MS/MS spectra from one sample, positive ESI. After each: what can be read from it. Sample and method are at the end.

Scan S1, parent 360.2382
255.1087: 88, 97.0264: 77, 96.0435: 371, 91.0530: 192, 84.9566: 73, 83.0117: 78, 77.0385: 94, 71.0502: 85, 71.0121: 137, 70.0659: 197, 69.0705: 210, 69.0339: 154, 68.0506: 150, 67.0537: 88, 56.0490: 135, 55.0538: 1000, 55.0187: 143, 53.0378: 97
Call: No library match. Ranked ion formulas (unconfirmed): C18H34NO6+, score 0.45. By mass alone: 77.0385 C6H5+, 71.0502 C4H7O+, 71.0121 C3H3O2+, 70.0659 C4H8N+, 69.0705 C5H9+, 68.0506 C4H6N+, 56.0490 C3H6N+, 55.0538 C4H7+, 55.0187 C3H3O+. Observed at 1.6 min.

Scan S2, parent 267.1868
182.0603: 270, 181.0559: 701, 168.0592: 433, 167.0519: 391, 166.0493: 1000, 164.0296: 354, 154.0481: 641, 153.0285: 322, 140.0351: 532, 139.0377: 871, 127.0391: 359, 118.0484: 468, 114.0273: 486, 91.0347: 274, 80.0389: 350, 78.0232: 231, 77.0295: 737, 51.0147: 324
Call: Ion formula probably C18H23N2+. This scan alone may not settle the call. Some main peaks are unassigned, so the spectrum may be mixed. Observed at 1.8 min.

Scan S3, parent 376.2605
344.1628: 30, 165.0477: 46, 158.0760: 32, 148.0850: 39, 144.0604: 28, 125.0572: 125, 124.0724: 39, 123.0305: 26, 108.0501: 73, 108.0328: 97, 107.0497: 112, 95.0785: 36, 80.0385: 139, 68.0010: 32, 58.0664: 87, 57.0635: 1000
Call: Ion formula probably C21H34N3O3+. This scan alone may not settle the call. Some main peaks are unassigned, so the spectrum may be mixed. Observed at 2.1 min.

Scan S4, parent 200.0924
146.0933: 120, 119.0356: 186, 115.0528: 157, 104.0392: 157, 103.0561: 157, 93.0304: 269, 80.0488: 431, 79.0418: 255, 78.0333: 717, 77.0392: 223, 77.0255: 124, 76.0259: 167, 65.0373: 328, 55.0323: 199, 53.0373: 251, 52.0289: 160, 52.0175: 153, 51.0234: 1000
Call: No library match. Ranked ion formulas (unconfirmed): C9H14NO4+, score 0.17. By mass alone: 52.0175 C3H2N+, 51.0234 C4H3+. Observed at 1.7 min.

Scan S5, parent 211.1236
167.0737: 950, 166.0670: 163, 141.0526: 333, 140.0514: 432, 139.0543: 347 (C11H7+), 128.0608: 429, 118.0667: 163, 115.0524: 442 (C9H7+), 101.0376: 256 (C8H5+), 92.0530: 180, 91.0546: 691 (C7H7+), 89.0382: 348 (C7H5+), 77.0382: 1000 (C6H5+), 74.0141: 205, 65.0382: 562 (C5H5+), 63.0224: 272 (C5H3+), 52.0288: 201, 51.0228: 920 (C4H3+)
Call: Ion C14H15N2+, likely [M+H]+ of C14H14N2; structure open. (p = 0.87). Observed at 1.8 min.
Candidates for C14H14N2 [M+H]+, with the chance of each: N,N-diphenylaziridin-1-amine, c1ccc(N(c2ccccc2)N2CC2)cc1 (0.07); 2-ethenyl-1,1-diphenylhydrazine, C=CNN(c1ccccc1)c1ccccc1 (0.05); none of these (0.88)

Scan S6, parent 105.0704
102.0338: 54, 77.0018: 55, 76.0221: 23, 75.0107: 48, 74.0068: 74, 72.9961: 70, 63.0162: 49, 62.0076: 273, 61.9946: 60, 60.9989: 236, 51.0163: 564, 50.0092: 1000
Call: The ion is C8H9+. Some main peaks are unassigned, so the spectrum may be mixed. Observed at 1.9 min.

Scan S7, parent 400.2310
229.0991: 414, 174.0903: 569 (C11H12NO+), 132.0486: 406, 119.0234: 972, 115.8875: 385, 107.0815: 481, 82.0671: 386, 77.0384: 807 (C6H5+), 72.0426: 904 (C3H6NO+), 71.0469: 409, 70.0660: 454 (C4H8N+), 69.0705: 730 (C5H9+), 68.0495: 612 (C4H6N+), 67.0557: 740, 57.0619: 467, 57.0337: 464 (C3H5O+), 55.0541: 1000 (C4H7+), 55.0191: 691 (C3H3O+)
Call: Ion formula probably C20H34NO7+. (p = 0.57). Observed at 1.6 min.

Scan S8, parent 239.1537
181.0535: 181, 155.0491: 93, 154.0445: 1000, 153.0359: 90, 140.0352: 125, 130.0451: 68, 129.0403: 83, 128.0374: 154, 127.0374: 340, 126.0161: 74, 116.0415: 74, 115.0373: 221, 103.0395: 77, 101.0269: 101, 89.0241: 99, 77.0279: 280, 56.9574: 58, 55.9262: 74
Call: Ion formula probably C16H19N2+. This scan alone may not settle the call. Some main peaks are unassigned, so the spectrum may be mixed. Observed at 1.6 min.

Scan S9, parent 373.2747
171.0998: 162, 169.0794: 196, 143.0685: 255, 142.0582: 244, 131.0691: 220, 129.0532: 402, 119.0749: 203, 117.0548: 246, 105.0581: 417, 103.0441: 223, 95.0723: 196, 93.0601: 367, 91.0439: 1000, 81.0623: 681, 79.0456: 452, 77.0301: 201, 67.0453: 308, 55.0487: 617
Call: The ion is C24H37O3+. This scan alone may not settle the call. Some main peaks are unassigned, so the spectrum may be mixed. Observed at 1.9 min.

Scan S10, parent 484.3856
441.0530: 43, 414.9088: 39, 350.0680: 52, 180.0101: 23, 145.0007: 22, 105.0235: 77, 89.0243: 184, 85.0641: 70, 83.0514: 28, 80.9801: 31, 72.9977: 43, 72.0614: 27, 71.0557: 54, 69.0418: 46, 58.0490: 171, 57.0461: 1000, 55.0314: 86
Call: Ion formula probably C24H54NO8+. This scan alone may not settle the call. Some main peaks are unassigned, so the spectrum may be mixed. Observed at 2.3 min.

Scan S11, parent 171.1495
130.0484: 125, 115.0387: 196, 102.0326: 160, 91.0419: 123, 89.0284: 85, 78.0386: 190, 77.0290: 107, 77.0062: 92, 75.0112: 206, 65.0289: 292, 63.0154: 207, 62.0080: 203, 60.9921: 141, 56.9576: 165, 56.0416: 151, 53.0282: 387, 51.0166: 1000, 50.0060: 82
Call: Ion formula probably C9H19N2O+. This scan alone may not settle the call. Some main peaks are unassigned, so the spectrum may be mixed. Observed at 1.6 min.

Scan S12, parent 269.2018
183.0898: 85 (C12H11N2+), 168.0763: 201, 167.0717: 194, 166.0645: 92, 139.0552: 99 (C11H7+), 118.0623: 78, 108.0640: 96, 107.0607: 745 (C6H7N2+), 104.0491: 68 (C7H6N+), 93.0578: 142, 91.0415: 63, 81.0555: 118, 80.0501: 1000 (C5H6N+), 77.0396: 189 (C6H5+ phenyl), 66.0464: 140, 65.0396: 126 (C5H5+), 63.0226: 103 (C5H3+), 53.0384: 151 (C4H5+)
Call: [M+H]+ of C18H24N2, probably 6PPD, CC(C)CC(C)Nc1ccc(Nc2ccccc2)cc1. Class: Organonitrogen compounds. (p = 0.87). Observed at 1.8 min.
Candidates for C18H24N2 [M+H]+, with the chance of each: 6PPD, CC(C)CC(C)Nc1ccc(Nc2ccccc2)cc1 (0.87); 4-N-hexan-2-yl-1-N-phenylbenzene-1,4-diamine, CCCCC(C)Nc1ccc(Nc2ccccc2)cc1 (0.04); none of these (0.09)

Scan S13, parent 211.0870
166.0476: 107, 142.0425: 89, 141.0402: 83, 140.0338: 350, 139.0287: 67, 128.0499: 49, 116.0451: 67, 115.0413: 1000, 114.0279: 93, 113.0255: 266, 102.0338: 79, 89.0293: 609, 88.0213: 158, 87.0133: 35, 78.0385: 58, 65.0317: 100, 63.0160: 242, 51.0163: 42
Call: Ion formula probably C13H11N2O+. This scan alone may not settle the call. Some main peaks are unassigned, so the spectrum may be mixed. Observed at 1.9 min.

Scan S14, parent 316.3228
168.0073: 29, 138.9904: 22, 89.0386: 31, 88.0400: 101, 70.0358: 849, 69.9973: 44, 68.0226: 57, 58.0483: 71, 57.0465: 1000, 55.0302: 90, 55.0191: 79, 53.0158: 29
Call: Ion formula probably C19H42NO2+. This scan alone may not settle the call. Some main peaks are unassigned, so the spectrum may be mixed. Observed at 2.3 min.

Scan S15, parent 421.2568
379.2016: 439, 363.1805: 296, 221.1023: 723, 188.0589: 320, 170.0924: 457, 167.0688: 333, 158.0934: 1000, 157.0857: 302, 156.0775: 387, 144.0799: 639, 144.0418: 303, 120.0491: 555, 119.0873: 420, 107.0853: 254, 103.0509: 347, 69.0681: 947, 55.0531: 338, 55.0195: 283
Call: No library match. Formula: undetermined. By mass alone: 107.0853 C8H11+, 69.0681 C5H9+, 55.0531 C4H7+. Observed at 2.3 min.

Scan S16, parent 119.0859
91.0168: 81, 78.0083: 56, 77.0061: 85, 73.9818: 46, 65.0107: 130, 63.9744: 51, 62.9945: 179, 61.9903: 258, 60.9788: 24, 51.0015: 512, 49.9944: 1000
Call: The ion is C9H11+. This scan alone may not settle the call. Some main peaks are unassigned, so the spectrum may be mixed. Observed at 2.1 min.

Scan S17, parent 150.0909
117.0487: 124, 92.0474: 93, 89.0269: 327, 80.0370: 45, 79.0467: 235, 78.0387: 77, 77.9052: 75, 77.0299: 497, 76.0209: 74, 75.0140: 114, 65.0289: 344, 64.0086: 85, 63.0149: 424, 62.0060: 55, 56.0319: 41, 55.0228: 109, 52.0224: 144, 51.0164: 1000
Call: Ion formula probably C9H12NO+. This scan alone may not settle the call. Some main peaks are unassigned, so the spectrum may be mixed. Observed at 1.6 min.

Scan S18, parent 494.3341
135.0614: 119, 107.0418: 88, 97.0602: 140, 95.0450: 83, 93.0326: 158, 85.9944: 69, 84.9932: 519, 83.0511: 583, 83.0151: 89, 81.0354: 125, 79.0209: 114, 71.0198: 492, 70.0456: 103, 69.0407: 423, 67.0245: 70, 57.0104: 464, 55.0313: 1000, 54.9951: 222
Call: The ion is C24H48NO9+. This scan alone may not settle the call. Some main peaks are unassigned, so the spectrum may be mixed. Observed at 2.2 min.

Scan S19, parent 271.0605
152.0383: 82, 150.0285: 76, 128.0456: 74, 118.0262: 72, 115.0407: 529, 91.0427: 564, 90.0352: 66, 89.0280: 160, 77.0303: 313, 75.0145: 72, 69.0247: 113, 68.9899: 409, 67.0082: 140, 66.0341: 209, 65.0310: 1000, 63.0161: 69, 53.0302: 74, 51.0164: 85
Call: The ion is C15H11O5+. This scan alone may not settle the call. Some main peaks are unassigned, so the spectrum may be mixed. Observed at 1.6 min.

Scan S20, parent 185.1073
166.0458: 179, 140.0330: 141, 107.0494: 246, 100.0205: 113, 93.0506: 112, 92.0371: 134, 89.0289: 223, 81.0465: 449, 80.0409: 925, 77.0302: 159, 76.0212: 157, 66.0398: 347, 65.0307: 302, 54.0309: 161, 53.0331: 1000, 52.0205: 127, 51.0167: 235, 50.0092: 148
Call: The ion is C12H13N2+. This scan alone may not settle the call. Some main peaks are unassigned, so the spectrum may be mixed. Observed at 1.8 min.

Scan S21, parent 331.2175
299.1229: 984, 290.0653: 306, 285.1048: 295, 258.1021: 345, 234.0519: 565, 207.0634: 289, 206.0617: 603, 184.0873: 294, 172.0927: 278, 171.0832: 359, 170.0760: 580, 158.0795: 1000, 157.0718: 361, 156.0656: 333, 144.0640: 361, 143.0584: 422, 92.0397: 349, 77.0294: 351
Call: Ion formula probably C23H27N2+. This scan alone may not settle the call. Some main peaks are unassigned, so the spectrum may be mixed. Observed at 1.7 min.

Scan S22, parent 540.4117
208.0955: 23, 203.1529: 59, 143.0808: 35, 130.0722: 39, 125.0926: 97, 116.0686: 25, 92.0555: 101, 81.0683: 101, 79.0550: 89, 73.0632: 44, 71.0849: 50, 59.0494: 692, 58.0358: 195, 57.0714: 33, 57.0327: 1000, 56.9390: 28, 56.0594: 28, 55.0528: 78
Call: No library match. Formula: undetermined. By mass alone: 79.0550 C6H7+, 59.0494 C3H7O+, 57.0327 C3H5O+, 55.0528 C4H7+. Observed at 2.3 min.

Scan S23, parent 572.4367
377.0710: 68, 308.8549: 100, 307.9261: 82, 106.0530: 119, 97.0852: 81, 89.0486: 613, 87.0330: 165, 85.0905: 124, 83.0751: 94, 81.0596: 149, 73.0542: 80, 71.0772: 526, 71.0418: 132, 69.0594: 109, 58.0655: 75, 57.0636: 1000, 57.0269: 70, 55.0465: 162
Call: The ion is C28H62NO10+. This scan alone may not settle the call. Some main peaks are unassigned, so the spectrum may be mixed. Observed at 2.3 min.

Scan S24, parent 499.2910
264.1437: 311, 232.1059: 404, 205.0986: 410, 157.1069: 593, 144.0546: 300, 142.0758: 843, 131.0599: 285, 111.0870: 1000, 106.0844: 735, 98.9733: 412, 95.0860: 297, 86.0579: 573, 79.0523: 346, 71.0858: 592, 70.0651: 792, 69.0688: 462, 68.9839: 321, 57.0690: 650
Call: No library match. Formula: undetermined. By mass alone: 106.0844 C4H12NO2+, 95.0860 C7H11+, 71.0858 C5H11+, 70.0651 C4H8N+, 69.0688 C5H9+, 57.0690 C4H9+. Observed at 2.2 min.

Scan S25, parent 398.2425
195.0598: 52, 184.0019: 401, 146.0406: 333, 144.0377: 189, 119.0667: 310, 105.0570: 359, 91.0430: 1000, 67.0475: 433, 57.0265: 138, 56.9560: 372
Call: Ion formula probably C21H33N3NaO3+. This ion alone may not settle the call. Observed at 2.1 min.

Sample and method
Source: Antarctic bacteria
MS platform: Agilent QTOF
Title: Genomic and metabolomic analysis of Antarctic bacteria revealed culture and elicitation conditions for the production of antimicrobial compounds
